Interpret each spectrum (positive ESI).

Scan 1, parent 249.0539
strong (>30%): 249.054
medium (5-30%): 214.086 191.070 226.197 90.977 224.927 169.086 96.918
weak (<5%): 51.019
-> Ion formula probably C11H10ClN4O+. A better scan would help confirm this. tR 2.9 min.

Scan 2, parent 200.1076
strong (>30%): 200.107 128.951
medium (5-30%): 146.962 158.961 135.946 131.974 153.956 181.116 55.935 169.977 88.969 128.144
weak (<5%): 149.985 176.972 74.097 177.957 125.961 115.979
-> Reads as inorganic or metal-containing ion. Confidence 0.80. tR 3.0 min.

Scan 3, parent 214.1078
strong (>30%): 154.087 [C8H12NO2+ (C2H4O2 lost)] 126.092 [C7H12NO+ (C3H4O3 lost)] 101.060 [C5H9O2+ (C5H7NO2 lost)]
medium (5-30%): 88.076 [C4H10NO+ (C6H6O3 lost)] 100.112 [C6H14N+ (C4H2O4 lost)] 72.081 [C4H10N+ (C6H6O4 lost)] 155.090 214.108 [precursor] 59.050 [C3H7O+ (C7H9NO3 lost)] 84.960 126.128 [C8H16N+ (C2O4 lost)] 169.170 169.087 [C9H13O3+ (CH3NO lost)] 190.856 158.928 98.096 [C6H12N+ (C4H4O4 lost)] 97.065 [C6H9O+ (C4H7NO3 lost)] 203.802
-> Ion C10H16NO4+, likely [M+H]+ of C10H15NO4; structure open. Confidence 0.88. tR 3.1 min.

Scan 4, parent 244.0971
strong (>30%): 226.108 244.097 [precursor] 212.071 [C13H10NO2+ (CH4O lost)] 230.081 [C13H12NO3+ (CH2 lost)] 186.055 [C11H8NO2+ (C3H6O lost)]
medium (5-30%): 140.071 [C7H10NO2+ (C7H4O lost)] 86.097 100.112 126.128 97.065 [C6H9O+ (C8H5NO2 lost)] 107.967 169.086 221.931 87.044 [C4H7O2+ (C10H7NO lost)] 82.959 103.849 130.043
-> Composition C14H14NO3+; not identified further. Confidence 0.99. tR 3.1 min.

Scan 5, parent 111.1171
strong (>30%): 69.070 [C5H9+ (C3H6 lost)]
medium (5-30%): 55.055 [C4H7+ (C4H8 lost)] 87.004 70.074
weak (<5%): 88.004 83.086 105.003 70.065 106.004 107.001 56.965 97.010 53.003
-> Ion C8H15+, likely [M+H-H2O]+ of C8H16O; structure open. A better scan would help confirm this. Confidence 0.85. tR 3.2 min.
Possible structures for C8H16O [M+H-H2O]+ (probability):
1-Octen-3-ol, C=CC(O)CCCCC 0.22
something else 0.78

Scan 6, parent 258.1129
strong (>30%): 258.113 [precursor] 212.071 [C13H10NO2+ (C2H6O lost)]
medium (5-30%): 230.082 [C13H12NO3+ (C2H4 lost)] 216.951 72.081 [C4H10N+ (C11H6O3 lost)] 228.102 [C14H14NO2+ (CH2O lost)] 58.066 [C3H8N+] 101.060 [C5H9O2+ (C10H7NO lost)] 213.075 182.189
weak (<5%): 140.068 228.066 [C13H10NO3+ (C2H6 lost)] 145.993 161.862 78.073 93.070 [C7H9+ (C8H7NO3 lost)] 149.041 51.979
-> Ion C15H16NO3+, likely [M+H]+ of C15H15NO3; structure open. Confidence 0.74. tR 3.2 min.

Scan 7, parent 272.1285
strong (>30%): 272.128 [precursor] 226.086 [C14H12NO2+ (C2H6O lost)] 198.092 [C13H12NO+ (C3H6O2 lost)]
medium (5-30%): 90.977 244.097 [C14H14NO3+ (C2H4 lost)] 199.095 126.128
weak (<5%): 227.089 192.139 86.097 [C5H12N+ (C11H6O3 lost)] 192.912 217.801 197.079 182.144 84.960
-> Ion C16H18NO3+, likely [M+H]+ of C16H17NO3; structure open. Confidence 0.76. tR 3.3 min.

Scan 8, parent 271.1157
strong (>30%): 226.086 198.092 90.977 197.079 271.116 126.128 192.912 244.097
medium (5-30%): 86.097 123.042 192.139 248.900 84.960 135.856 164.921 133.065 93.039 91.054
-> By mass alone: 91.054 C7H7+, 86.097 C5H12N+. Often a marker: 86.097 (leucine or isoleucine immonium); isomers are possible. tR 3.3 min.

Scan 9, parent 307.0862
strong (>30%): 307.086 [precursor] 204.044 [C6H10N3O3S+ (C7H5N lost)]
medium (5-30%): 124.087 [C6H10N3+ (piece *Nc1nc(C)cc(C)n1)] 184.007 [C7H6NO3S+ (piece *S(=O)(=O)c1ccc(NC=O)cc1)] 126.128 86.097 241.108 [C13H13N4O+ (H2O2S lost)] 123.079 [C6H9N3+•] 136.040 [C7H6NO2+ (C6H9N3OS lost)] 148.051 [C7H6N3O+ (C6H9NO2S lost)] 120.045 [C7H6NO+ (piece *c1ccc(NC=O)cc1)] 93.034 [C6H5O+]
weak (<5%): 90.977 138.056 [C7H8NO2+ (C6H7N3OS lost)] 205.048 245.250 87.100 241.119
-> Likely Cc1cc(C)nc(NS(=O)(=O)c2ccc(NC=O)cc2)n1 (C13H14N4O3S, [M+H]+). Confidence 0.70. tR 3.4 min.
Possible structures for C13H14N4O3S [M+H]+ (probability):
Cc1cc(C)nc(NS(=O)(=O)c2ccc(NC=O)cc2)n1 0.70
something else 0.30

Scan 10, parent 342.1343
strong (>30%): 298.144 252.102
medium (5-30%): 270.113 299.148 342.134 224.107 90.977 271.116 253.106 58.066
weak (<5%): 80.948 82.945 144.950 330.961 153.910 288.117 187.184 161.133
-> Tentative formulas, best first: C19H20NO5+, score 0.85. The first would be C19H19NO5 as [M+H]+. If C19H20NO5+: fragment formulas: 298.144 C18H20NO3+, 270.113 C16H16NO3+, 252.102 C16H14NO2+, 224.107 C15H14NO+, 58.066 C3H8N+. Mass differences fit CO2 to 298.144. tR 3.4 min.

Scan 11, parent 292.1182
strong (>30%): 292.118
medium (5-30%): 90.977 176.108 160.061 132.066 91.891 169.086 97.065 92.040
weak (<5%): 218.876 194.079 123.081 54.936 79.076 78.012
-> Ion formula probably C15H18NO5+. A better scan would help confirm this. tR 3.4 min.

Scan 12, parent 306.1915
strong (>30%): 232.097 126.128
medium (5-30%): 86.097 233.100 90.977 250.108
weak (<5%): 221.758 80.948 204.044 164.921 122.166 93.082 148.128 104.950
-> Composition C14H28NO6+; not identified further. A better scan would help confirm this. Much of the strong signal is not assigned to this ion. tR 3.4 min.

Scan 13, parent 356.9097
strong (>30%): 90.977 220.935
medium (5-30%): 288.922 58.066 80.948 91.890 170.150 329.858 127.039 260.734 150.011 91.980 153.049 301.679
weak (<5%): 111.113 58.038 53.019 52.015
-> By mass alone: 127.039 C6H7O3+, 58.066 C3H8N+. tR 3.4 min.

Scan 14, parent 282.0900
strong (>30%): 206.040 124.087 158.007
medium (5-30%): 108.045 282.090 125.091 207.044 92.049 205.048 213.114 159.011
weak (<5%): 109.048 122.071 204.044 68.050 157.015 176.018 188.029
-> By mass alone: 124.087 C6H10N3+, 108.045 C6H6NO+, 92.049 C6H6N+. tR 3.5 min.

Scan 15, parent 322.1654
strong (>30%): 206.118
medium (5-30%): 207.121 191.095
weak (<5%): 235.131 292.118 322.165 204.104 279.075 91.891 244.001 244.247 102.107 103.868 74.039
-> Tentative formulas, best first: C17H24NO5+, score 0.68. tR 3.5 min.

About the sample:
Acquired on: Q Exactive
Run details: run type: pooled QC
Data set: Nicotine Feeding Response Metabolomics
Repository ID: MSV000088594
